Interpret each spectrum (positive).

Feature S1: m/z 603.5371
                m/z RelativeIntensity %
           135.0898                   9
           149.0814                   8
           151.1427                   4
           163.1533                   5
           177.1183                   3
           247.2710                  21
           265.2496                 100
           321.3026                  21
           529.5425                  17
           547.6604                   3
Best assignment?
Ion formula C39H71O4+; adduct and structure open. A better scan would help confirm this. Some main peaks are unassigned, so the spectrum may be mixed. Retention 1270 s.

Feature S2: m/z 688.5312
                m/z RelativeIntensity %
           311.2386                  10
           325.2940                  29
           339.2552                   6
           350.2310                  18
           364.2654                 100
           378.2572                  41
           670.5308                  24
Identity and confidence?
Tentatively the lipid PE 33:0 (C38H76NO8P, [M+H-H2O]+). A better scan would help confirm this. Confidence 0.68. Retention 1274 s.
Assigned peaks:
  m/z 364.2654 C25H34NO+
  m/z 339.2552 C20H35O4+
  m/z 311.2386 C22H31O+

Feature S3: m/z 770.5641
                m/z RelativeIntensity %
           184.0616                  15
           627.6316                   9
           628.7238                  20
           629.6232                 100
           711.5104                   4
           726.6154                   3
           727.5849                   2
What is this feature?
Best ion formula, uncertain: C43H79NO8P+. The selected precursor is its M+2 isotope peak. Retention 1277 s.

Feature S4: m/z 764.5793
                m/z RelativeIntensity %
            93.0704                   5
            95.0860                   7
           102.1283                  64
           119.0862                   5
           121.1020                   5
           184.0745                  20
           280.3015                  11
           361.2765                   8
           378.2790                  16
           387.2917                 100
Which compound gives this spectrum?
Small ions: 119.0862 C9H11+, 102.1283 C6H16N+, 95.0860 C7H11+, 93.0704 C7H9+. Retention 1282 s.

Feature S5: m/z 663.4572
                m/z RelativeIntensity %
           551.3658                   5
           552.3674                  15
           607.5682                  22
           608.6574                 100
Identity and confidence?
Ion formula C42H64O4P+; adduct and structure open. A better scan would help confirm this. Some main peaks are unassigned, so the spectrum may be mixed. Retention 1283 s.

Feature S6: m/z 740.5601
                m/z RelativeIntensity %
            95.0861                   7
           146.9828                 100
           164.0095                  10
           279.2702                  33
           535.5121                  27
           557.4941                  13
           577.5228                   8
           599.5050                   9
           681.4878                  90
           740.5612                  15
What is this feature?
Likely formula C40H80NO7P ([M+Na]+, ion C40H80NNaO7P+). Likely class: Glycerophospholipids. Confidence 0.88. Retention 1285 s.
Assigned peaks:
  m/z 740.5612 C40H80NNaO7P+ precursor
  m/z 681.4878 C37H71NaO7P+
  m/z 577.5228 C37H69O4+
  m/z 535.5121 C35H67O3+
  m/z 279.2702 C19H35O+
  m/z 164.0095 C2H8NNaO4P+
  m/z 146.9828 C2H5NaO4P+
  m/z 95.0861 C7H11+

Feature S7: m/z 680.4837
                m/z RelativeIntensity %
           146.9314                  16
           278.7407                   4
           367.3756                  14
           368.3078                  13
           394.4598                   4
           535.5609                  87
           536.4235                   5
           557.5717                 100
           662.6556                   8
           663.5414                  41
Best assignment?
Best ion formula, uncertain: C42H67NO4P+. This ion alone may not settle the call. Some main peaks are unassigned, so the spectrum may be mixed. Retention 1285 s.

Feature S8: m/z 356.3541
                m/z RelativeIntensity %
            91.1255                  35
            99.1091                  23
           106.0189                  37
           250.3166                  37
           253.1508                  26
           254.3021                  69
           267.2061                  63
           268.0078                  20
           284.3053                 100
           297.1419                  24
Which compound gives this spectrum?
Ion formula C22H46NO2+; adduct and structure open. Some main peaks are unassigned, so the spectrum may be mixed. Retention 1286 s.

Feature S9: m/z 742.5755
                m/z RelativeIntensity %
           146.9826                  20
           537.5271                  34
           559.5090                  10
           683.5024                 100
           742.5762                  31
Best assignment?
Best ion formula, uncertain: C40H82NNaO7P+. Likely class: Glycerophospholipids. Confidence 0.71. Retention 1296 s.
Assigned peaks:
  m/z 742.5762 C40H82NNaO7P+ precursor
  m/z 683.5024 C37H73NaO7P+
  m/z 559.5090 C35H68NaO3+
  m/z 537.5271 C35H69O3+
  m/z 146.9826 C2H5NaO4P+

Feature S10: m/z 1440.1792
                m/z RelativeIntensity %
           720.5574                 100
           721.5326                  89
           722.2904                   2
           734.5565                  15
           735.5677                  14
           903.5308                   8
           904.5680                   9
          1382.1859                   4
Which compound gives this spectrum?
Best ion formula, uncertain: C80H165N2O14P2+. This ion alone may not settle the call. Some main peaks are unassigned, so the spectrum may be mixed. Retention 1299 s.

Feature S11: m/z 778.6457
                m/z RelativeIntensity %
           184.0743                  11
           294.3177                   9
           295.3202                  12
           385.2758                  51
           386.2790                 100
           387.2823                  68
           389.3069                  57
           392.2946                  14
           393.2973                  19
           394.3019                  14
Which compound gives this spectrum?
Not annotated. Retention 1302 s.

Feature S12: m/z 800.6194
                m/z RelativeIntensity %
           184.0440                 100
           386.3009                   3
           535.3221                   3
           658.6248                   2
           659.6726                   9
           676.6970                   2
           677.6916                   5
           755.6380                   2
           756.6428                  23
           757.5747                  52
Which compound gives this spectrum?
Best ion formula, uncertain: C45H87NO8P+. Confidence 0.51. Retention 1308 s.

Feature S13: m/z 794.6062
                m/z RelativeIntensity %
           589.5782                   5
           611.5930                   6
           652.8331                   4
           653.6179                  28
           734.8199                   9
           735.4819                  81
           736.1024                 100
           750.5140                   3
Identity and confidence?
Ion formula C44H86NNaO7P+; adduct and structure open. A better scan would help confirm this. Some main peaks are unassigned, so the spectrum may be mixed. Retention 1315 s.

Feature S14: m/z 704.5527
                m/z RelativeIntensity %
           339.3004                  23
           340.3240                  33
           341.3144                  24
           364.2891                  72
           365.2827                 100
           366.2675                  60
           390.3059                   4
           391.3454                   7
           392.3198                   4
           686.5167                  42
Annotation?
Best ion formula, uncertain: C39H77NO7P+. The selected precursor is its M+2 isotope peak. Retention 1316 s.

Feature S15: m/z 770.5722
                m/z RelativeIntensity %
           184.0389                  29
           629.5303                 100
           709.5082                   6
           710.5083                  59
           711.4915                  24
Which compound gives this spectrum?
Best ion formula, uncertain: C43H81NO8P+. Retention 1316 s.
Assigned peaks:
  m/z 629.5303 C37H74O5P+
  m/z 184.0389 C4H11NO5P+

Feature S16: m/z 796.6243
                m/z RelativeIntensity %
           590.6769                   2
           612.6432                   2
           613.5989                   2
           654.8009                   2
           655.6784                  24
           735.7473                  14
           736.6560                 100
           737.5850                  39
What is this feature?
Best ion formula, uncertain: C46H87NO7P+. A better scan would help confirm this. Some main peaks are unassigned, so the spectrum may be mixed. Retention 1317 s.

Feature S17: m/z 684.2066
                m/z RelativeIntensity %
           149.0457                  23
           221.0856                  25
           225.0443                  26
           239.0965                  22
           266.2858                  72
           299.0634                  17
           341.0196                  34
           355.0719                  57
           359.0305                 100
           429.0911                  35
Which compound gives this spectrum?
Reads as siloxane background ion. Confidence 0.95. Retention 1317 s.

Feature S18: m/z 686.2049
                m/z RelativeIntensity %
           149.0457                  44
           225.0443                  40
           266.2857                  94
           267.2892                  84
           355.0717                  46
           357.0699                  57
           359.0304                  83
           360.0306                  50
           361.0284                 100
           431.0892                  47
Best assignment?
Reads as siloxane background ion. Confidence 0.95. Retention 1319 s.

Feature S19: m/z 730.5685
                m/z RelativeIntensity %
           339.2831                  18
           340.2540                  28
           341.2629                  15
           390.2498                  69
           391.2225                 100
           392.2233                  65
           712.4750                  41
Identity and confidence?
Best ion formula, uncertain: C41H79NO7P+. The selected precursor is its M+2 isotope peak. Retention 1321 s.

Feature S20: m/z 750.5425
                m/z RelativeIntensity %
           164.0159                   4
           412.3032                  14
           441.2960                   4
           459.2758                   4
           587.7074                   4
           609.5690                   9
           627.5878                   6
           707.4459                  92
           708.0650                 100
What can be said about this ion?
Best ion formula, uncertain: C41H78NNaO7P+. This ion alone may not settle the call. Some main peaks are unassigned, so the spectrum may be mixed. Retention 1323 s.

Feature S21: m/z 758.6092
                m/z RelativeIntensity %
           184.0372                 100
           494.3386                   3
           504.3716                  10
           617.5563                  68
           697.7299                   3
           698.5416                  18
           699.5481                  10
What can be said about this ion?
Best ion formula, uncertain: C43H85NO7P+. A better scan would help confirm this. Confidence 0.73. Retention 1324 s.
Assigned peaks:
  m/z 184.0372 C4H11NO5P+

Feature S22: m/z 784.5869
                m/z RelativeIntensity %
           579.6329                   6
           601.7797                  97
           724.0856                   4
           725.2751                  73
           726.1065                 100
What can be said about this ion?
Best ion formula, uncertain: C42H84NNaO8P+. Some main peaks are unassigned, so the spectrum may be mixed. Retention 1329 s.

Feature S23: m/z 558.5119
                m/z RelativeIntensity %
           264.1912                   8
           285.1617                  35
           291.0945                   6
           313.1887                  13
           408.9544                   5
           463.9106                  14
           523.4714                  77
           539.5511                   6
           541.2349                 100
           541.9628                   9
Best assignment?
Best ion formula, uncertain: C33H68NO5+. Some main peaks are unassigned, so the spectrum may be mixed. Retention 1333 s.

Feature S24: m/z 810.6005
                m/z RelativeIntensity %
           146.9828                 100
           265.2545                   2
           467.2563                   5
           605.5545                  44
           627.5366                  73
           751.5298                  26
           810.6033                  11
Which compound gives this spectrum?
Best ion formula, uncertain: C44H86NNaO8P+. A better scan would help confirm this. Confidence 0.85. Retention 1339 s.
Assigned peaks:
  m/z 810.6033 C44H86NNaO8P+ precursor
  m/z 751.5298 C41H77NaO8P+
  m/z 605.5545 C39H73O4+
  m/z 467.2563 C23H41NaO6P+
  m/z 146.9828 C2H5NaO4P+

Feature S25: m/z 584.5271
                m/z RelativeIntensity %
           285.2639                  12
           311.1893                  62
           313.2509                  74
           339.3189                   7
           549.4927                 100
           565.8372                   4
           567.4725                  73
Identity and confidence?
Best ion formula, uncertain: C35H70NO5+. Retention 1341 s.

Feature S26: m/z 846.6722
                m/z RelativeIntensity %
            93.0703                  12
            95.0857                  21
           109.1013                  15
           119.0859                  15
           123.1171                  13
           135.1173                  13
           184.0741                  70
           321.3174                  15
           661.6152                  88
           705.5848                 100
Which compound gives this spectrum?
Small ions: 135.1173 C10H15+, 123.1171 C9H15+, 119.0859 C9H11+, 109.1013 C8H13+, 95.0857 C7H11+, 93.0703 C7H9+. Retention 1342 s.

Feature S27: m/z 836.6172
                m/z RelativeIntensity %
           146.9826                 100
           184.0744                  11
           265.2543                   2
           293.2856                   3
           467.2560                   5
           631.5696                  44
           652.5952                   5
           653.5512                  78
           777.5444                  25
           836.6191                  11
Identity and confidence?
Likely formula C46H88NO8P ([M+Na]+, ion C46H88NNaO8P+). Likely class: Glycerophospholipids. A better scan would help confirm this. Confidence 0.76. Retention 1345 s.
Assigned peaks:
  m/z 836.6191 C46H88NNaO8P+ precursor
  m/z 777.5444 C43H79NaO8P+
  m/z 467.2560 C23H41NaO6P+
  m/z 146.9826 C2H5NaO4P+

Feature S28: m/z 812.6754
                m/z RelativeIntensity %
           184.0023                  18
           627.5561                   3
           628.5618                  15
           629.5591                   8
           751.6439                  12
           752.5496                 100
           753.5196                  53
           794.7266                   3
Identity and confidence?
Best ion formula, uncertain: C47H92N2O6P+. The selected precursor is its M+1 isotope peak. Retention 1346 s.

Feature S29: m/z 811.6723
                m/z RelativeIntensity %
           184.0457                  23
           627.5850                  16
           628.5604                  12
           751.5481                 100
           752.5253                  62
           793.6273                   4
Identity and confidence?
Best ion formula, uncertain: C47H92N2O6P+. A better scan would help confirm this. Some main peaks are unassigned, so the spectrum may be mixed. Retention 1348 s.

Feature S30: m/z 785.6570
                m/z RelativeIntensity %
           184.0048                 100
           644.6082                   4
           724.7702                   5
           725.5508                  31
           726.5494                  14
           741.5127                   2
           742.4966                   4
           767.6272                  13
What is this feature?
Best ion formula, uncertain: C45H90N2O6P+. Retention 1350 s.

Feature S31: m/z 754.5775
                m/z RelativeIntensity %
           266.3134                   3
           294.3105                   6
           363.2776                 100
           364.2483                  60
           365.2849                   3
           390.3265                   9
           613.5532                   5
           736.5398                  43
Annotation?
Best ion formula, uncertain: C43H81NO7P+. A better scan would help confirm this. Retention 1357 s.

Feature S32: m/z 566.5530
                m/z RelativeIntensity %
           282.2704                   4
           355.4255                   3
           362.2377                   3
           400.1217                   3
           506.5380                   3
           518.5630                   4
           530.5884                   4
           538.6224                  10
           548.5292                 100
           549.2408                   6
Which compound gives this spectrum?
Ion formula C36H72NO3+; adduct and structure open. A better scan would help confirm this. Some main peaks are unassigned, so the spectrum may be mixed. Retention 1359 s.

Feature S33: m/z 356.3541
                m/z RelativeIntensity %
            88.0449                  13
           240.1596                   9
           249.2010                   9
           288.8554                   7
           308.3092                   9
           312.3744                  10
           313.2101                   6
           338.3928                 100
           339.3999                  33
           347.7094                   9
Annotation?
Best ion formula, uncertain: C22H46NO2+. Some main peaks are unassigned, so the spectrum may be mixed. Retention 1363 s.

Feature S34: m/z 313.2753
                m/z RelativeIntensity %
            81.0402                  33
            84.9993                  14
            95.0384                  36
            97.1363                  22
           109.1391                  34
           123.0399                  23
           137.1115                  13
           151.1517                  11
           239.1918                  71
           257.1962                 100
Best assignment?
Ion formula C19H37O3+; adduct and structure open. A better scan would help confirm this. Some main peaks are unassigned, so the spectrum may be mixed. Retention 1363 s.

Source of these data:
Source: Homo sapiens
MS platform: LTQ Orbitrap Velos
Treatment: viral protein NSP8 plasmid
Time: 48 h
Strain: HEK293T
Material: cells
Dataset: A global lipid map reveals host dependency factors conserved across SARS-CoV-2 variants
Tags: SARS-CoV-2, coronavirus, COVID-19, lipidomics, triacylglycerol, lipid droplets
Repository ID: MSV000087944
